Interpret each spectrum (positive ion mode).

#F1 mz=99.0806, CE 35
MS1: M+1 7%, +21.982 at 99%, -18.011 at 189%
[81.070, 100] "C6H9+ (H2O lost)"
[79.054, 34]
[83.080, 26]
[55.055, 25] "C4H7+ (C2H4O lost)"
-> Likely formula C6H10O ([M+H]+, ion C6H11O+). (p = 0.76). Observed at 36 s.
Candidates for C6H10O [M+H]+, with the chance of each: Cyclohexanone, O=C1CCCCC1 21% | 3-methylcyclopentanone, CC1CCC(=O)C1 8% | 4-hexen-3-one, CC=CC(=O)CC 7% | something else 64%

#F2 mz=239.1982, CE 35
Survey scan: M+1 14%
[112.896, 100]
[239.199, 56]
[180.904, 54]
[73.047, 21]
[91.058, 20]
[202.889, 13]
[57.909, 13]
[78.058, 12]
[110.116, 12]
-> Likely siloxane background ion. A better scan would help confirm this. (p = 0.93). Observed at 40 s.

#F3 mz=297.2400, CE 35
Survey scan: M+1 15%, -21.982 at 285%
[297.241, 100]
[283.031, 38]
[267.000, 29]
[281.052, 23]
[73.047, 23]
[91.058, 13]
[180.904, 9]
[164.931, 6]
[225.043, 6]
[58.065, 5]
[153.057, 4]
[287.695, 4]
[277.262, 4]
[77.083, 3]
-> Ion formula C16H34NaO3+; adduct and structure open. Another ion of the same compound would help confirm this. Some main peaks are unassigned, so the spectrum may be mixed. Observed at 41 s.

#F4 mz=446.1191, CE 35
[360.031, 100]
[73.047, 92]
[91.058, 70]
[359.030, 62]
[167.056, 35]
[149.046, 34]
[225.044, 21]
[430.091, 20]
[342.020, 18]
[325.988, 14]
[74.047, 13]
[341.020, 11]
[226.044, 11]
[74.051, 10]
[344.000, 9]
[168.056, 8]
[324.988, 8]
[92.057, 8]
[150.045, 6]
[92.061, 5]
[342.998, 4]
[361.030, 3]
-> Likely siloxane background ion. (p = 0.95). Observed at 43 s.

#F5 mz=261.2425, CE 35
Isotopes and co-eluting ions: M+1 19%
[59.050, 100] "C3H7O+"
[57.070, 42] "C4H9+"
[103.076, 36] "C5H11O2+"
[71.086, 29] "C5H11+"
[85.102, 18] "C6H13+"
[98.985, 18]
[243.048, 10]
[157.048, 8]
[85.029, 6]
[112.051, 4]
[97.029, 4]
[87.013, 3]
[109.843, 3]
[193.108, 2]
-> Tentatively 1-[2-(2-methoxyethoxy)ethoxy]decane, CCCCCCCCCCOCCOCCOC or a related isomer (C15H32O3, [M+H]+). (p = 0.61). Observed at 44 s.
Candidates for C15H32O3 [M+H]+, with the chance of each: 1-[2-(2-methoxyethoxy)ethoxy]decane, CCCCCCCCCCOCCOCCOC 61% | something else 39%

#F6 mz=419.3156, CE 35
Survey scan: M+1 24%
[149.024, 100] "C8H5O3+"
[71.086, 64] "C5H11+"
[85.102, 25] "C6H13+"
[57.070, 22] "C4H9+"
[102.102, 6]
[224.137, 6]
[403.123, 6]
[173.789, 6]
[390.803, 6]
[132.988, 6]
[303.309, 6]
[75.882, 5]
[105.979, 5]
[66.092, 5]
[270.824, 5]
[74.942, 5]
-> Likely formula C26H42O4 ([M+H]+, ion C26H43O4+). Likely class: Benzene and substituted derivatives. A better scan would help confirm this. (p = 0.87). Observed at 45 s.
Candidates for C26H42O4 [M+H]+, with the chance of each: Diisononyl phthalate, CC(C)CCCCCCOC(=O)c1ccccc1C(=O)OCCCCCCC(C)C 19% | Bis(3,5,5-trimethylhexyl) phthalate, CC(CCOC(=O)c1ccccc1C(=O)OCCC(C)CC(C)(C)C)CC(C)(C)C 6% | Dinonyl phthalate, CCCCCCCCCOC(=O)c1ccccc1C(=O)OCCCCCCCCC 5% | Octyl decyl phthalate, CCCCCCCCCCOC(=O)c1ccccc1C(=O)OCCCCCCCC 5% | something else 65%

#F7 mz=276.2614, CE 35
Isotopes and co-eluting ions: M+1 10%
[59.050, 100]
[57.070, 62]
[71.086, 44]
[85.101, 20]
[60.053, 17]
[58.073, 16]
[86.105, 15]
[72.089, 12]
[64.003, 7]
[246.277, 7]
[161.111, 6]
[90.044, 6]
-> Likely formula C16H34O3 ([M+H]+, ion C16H35O3+). The selected precursor is its M+1 isotope peak. (p = 0.92). Observed at 46 s.

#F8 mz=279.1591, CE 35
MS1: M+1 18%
[149.024, 100] "C8H5O3+"
[57.070, 10] "C4H9+"
[121.029, 5] "C7H5O2+"
[219.058, 5]
[150.014, 3]
[220.074, 2]
[175.119, 2]
[50.036, 2]
[177.971, 2]
-> Likely Dibutyl phthalate, CCCCOC(=O)c1ccccc1C(=O)OCCCC or a close isomer (C16H22O4, [M+H]+). Likely class: Benzene and substituted derivatives. (p = 0.82). Observed at 46 s.
Candidates for C16H22O4 [M+H]+, with the chance of each: Dibutyl phthalate, CCCCOC(=O)c1ccccc1C(=O)OCCCC 82% | Diisobutyl phthalate, CC(C)COC(=O)c1ccccc1C(=O)OCC(C)C 6% | something else 12%

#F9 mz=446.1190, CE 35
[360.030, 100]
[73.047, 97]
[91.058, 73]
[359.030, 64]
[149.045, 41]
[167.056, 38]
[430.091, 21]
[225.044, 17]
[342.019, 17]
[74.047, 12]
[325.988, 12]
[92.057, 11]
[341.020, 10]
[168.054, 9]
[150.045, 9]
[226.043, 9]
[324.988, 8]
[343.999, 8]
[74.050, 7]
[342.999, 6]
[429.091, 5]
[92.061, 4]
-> Likely siloxane background ion. (p = 0.95). Observed at 50 s.

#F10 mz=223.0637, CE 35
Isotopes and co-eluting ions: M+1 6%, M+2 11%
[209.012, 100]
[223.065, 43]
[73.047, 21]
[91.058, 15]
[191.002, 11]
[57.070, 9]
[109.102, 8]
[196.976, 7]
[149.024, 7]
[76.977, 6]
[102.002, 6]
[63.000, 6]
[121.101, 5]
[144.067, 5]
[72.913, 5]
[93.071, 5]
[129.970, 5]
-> Likely metal adduct ion. (p = 0.55). Observed at 50 s.

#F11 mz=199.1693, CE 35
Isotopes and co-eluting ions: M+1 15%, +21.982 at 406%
[69.070, 100] "C5H9+"
[111.117, 31] "C8H15+ (C4H8O2 lost)"
[55.055, 15] "C4H7+"
[74.097, 9]
[83.086, 7] "C6H11+"
[57.070, 4]
[81.070, 3]
[149.980, 3]
[71.050, 3]
[71.086, 3]
[189.019, 3]
[110.007, 3]
[150.010, 3]
[150.000, 3]
[61.999, 3]
[89.111, 3]
[149.973, 2]
[118.981, 2]
[178.182, 2]
[55.036, 2]
-> Likely formula C12H22O2 ([M+H]+, ion C12H23O2+). (p = 0.87). Observed at 50 s.

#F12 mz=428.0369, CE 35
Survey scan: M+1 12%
[136.062, 100] "C5H6N5+"
[348.073, 12] "C10H15N5O7P+ (HPO3 lost)"
[428.039, 8] "C10H16N5O10P2+ (precursor)"
[298.053, 3]
[85.102, 3]
[177.033, 2]
[184.081, 2]
[65.034, 2]
-> Tentatively Adenosine 5'-diphosphate, Nc1ncnc2c1ncn2C1OC(COP(=O)(O)OP(=O)(O)O)C(O)C1O (C10H15N5O10P2, [M+H]+). Likely class: Purine nucleotides. (p = 0.69). Observed at 52 s.
Candidates for C10H15N5O10P2 [M+H]+, with the chance of each: Adenosine 5'-diphosphate, Nc1ncnc2c1ncn2C1OC(COP(=O)(O)OP(=O)(O)O)C(O)C1O 69% | Adenosine 3',5'-diphosphate, Nc1ncnc2c1ncn2C1OC(COP(=O)(O)O)C(OP(=O)(O)O)C1O 5% | something else 26%

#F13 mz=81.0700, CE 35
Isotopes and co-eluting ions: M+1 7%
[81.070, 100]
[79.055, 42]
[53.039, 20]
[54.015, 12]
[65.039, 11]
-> Ion formula C6H9+; adduct and structure open. A better scan would help confirm this. Observed at 52 s.

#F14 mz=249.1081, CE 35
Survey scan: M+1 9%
[74.060, 100] "C3H8NO+"
[148.061, 47] "C5H10NO4+"
[84.045, 42] "C4H6NO+"
[56.050, 42] "C3H6N+"
[57.070, 25] "C4H9+"
[130.050, 16] "C5H8NO3+"
[102.056, 11] "C4H8NO2+"
[73.983, 9]
[57.896, 9]
[163.179, 9]
[105.853, 9]
-> Likely Thr-Glu, CC(O)C(N)C(=O)NC(CCC(=O)O)C(=O)O or a close isomer (C9H16N2O6, [M+H]+). (p = 0.71). Observed at 53 s.
Candidates for C9H16N2O6 [M+H]+, with the chance of each: Thr-Glu, CC(O)C(N)C(=O)NC(CCC(=O)O)C(=O)O 71% | something else 29%

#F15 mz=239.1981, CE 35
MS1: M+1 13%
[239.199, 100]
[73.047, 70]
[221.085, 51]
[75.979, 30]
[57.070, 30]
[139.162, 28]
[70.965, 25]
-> Likely siloxane background ion. A better scan would help confirm this. (p = 0.93). Observed at 53 s.

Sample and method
Organism: Vibrio cholerae
Instrument: Thermo Fusion Orbitrap
Sample metadata: material: bacterial cells; method: rp pos; strain: N16961 background; factor: mutanat; sample source: Bacterial origin
Project: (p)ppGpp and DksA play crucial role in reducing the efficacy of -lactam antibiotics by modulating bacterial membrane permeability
